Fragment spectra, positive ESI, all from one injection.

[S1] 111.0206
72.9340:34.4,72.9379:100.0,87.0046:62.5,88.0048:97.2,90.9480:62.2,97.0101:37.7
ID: Reads as inorganic or metal-containing ion. A better scan would help confirm this. Confidence 0.78. RT = 16.4 min

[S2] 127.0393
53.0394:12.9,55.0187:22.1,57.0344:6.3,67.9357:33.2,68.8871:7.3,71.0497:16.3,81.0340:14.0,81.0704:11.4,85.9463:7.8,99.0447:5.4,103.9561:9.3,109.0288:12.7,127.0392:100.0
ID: Composition C6H7O3+; not identified further. Confidence 1.00. RT = 16.4 min.
Peak assignments: 127.0392 = C6H7O3+ (precursor); 109.0288 = C6H5O2+; 99.0447 = C5H7O2+; 81.0340 = C5H5O+; 71.0497 = C4H7O+; 57.0344 = C3H5O+; 55.0187 = C3H3O+; 53.0394 = C4H5+

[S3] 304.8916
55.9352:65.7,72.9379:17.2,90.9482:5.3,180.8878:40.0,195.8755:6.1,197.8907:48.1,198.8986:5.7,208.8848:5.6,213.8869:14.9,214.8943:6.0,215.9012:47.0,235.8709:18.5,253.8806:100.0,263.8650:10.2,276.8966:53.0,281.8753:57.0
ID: Reads as inorganic or metal-containing ion. Confidence 0.80. RT = 16.4 min

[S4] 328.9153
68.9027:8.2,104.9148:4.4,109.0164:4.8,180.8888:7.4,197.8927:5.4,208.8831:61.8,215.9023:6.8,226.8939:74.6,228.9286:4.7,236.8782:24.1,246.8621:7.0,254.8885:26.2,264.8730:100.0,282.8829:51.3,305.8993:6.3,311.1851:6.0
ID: Reads as inorganic or metal-containing ion. Confidence 0.80. RT = 16.4 min

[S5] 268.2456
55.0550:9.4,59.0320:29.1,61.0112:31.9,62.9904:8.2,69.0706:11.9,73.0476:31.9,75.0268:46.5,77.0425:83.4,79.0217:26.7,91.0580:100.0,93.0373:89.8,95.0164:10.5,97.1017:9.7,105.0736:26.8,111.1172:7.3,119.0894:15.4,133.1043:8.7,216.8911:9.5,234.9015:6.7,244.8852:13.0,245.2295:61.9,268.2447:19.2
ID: Not annotated. RT = 16.4 min

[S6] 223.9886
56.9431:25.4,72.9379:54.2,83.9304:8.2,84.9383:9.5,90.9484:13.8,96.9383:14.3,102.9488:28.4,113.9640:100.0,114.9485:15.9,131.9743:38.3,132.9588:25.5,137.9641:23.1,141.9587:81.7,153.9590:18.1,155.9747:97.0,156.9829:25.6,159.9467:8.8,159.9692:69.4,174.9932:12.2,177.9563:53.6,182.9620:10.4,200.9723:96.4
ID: Reads as inorganic or metal-containing ion. Confidence 0.80. RT = 16.4 min

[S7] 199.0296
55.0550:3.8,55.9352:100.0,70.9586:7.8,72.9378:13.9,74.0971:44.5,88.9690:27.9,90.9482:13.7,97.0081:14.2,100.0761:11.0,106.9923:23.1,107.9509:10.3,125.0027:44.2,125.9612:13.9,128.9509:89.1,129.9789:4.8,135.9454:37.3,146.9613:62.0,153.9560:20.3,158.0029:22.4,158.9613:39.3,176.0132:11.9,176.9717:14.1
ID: Reads as inorganic or metal-containing ion. Confidence 0.80. RT = 16.4 min

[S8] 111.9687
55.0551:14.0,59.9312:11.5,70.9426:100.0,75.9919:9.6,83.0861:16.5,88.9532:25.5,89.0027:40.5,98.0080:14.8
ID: Reads as inorganic or metal-containing ion. A better scan would help confirm this. Confidence 0.78. RT = 16.3 min

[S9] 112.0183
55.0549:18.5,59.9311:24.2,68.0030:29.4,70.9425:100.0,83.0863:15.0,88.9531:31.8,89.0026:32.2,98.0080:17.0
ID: Reads as inorganic or metal-containing ion. A better scan would help confirm this. Confidence 0.78. RT = 16.4 min

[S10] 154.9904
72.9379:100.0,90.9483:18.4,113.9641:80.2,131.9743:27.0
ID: Reads as inorganic or metal-containing ion. Confidence 0.80. RT = 16.4 min

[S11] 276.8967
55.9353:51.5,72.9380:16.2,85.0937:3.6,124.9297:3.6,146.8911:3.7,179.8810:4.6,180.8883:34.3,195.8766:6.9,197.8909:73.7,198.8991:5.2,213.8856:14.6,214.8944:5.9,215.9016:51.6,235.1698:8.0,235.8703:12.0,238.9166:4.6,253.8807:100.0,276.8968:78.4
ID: Reads as inorganic or metal-containing ion. Confidence 0.80. RT = 16.3 min

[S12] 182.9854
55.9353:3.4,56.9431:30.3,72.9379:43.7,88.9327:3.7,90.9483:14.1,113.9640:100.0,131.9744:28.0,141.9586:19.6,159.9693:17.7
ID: Reads as inorganic or metal-containing ion. Confidence 0.80. RT = 16.4 min

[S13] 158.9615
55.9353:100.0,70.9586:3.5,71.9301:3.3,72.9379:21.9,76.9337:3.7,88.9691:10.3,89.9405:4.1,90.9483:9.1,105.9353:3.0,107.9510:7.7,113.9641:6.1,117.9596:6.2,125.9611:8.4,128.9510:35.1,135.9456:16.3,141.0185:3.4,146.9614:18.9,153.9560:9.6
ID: Reads as inorganic or metal-containing ion. Confidence 0.80. RT = 16.3 min

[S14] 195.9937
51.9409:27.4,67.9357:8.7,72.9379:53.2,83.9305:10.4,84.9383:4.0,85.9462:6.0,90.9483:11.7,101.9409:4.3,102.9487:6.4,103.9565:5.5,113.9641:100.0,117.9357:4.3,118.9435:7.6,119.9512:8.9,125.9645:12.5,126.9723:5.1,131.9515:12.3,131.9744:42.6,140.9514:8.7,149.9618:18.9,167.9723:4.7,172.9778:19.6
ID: Reads as inorganic or metal-containing ion. Confidence 0.80. RT = 16.4 min

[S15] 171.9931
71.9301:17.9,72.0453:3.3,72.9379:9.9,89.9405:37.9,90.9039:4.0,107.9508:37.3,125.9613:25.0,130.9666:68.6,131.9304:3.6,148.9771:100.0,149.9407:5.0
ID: Reads as inorganic or metal-containing ion. Confidence 0.80. RT = 16.3 min

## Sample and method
Acquired on: Q Exactive
Method: C18 positive, Q Exactive Plus
Run type: blank
Title: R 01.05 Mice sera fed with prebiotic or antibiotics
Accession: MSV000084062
